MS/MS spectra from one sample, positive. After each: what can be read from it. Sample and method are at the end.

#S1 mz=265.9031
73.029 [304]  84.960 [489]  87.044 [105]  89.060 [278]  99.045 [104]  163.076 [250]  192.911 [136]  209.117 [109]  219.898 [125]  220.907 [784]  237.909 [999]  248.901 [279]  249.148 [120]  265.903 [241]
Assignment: Likely inorganic or metal-containing ion. A better scan would help confirm this. Retention 484 s.

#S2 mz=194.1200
58.066 [131] [C3H8N+ (loss of C8H8O2)]  87.044 [82] [C4H7O2+ (loss of C7H9N)]  89.060 [996]  111.968 [81]  128.951 [66]  133.086 [250]  135.044 [511] [C8H7O2+ (loss of C3H9N)]  141.970 [140]  142.978 [133]  149.097 [62] [C10H13O+ (loss of CH3NO)]  170.973 [319]  176.973 [93]  188.925 [74]  194.118 [999] [precursor]
Assignment: C11H16NO2+; most likely C11H15NO2 as [M+H]+. No structure assigned. Retention 485 s.

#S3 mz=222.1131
58.066 [336] [C3H8N+ (loss of C9H8O3)]  73.029 [398] [C3H5O2+ (loss of C9H11NO)]  89.060 [173]  90.977 [885]  91.054 [120] [C7H7+ (loss of C5H9NO3)]  111.968 [122]  119.049 [424] [C8H7O+ (loss of C4H9NO2)]  139.963 [88]  149.023 [132] [C8H5O3+ (loss of C4H11N)]  163.039 [99] [C9H7O3+ (loss of C3H9N)]  176.981 [139]  178.123 [439] [C11H16NO+ (loss of CO2)]  199.996 [199]  222.113 [999] [precursor]
Assignment: Tentative composition C12H16NO3+. Retention 484 s.

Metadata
Organism: Homo sapiens
Mass spectrometer: Q Exactive
Method: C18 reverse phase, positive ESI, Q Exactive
Material: arm skin swab
Extract: ethanol-water (9:1)
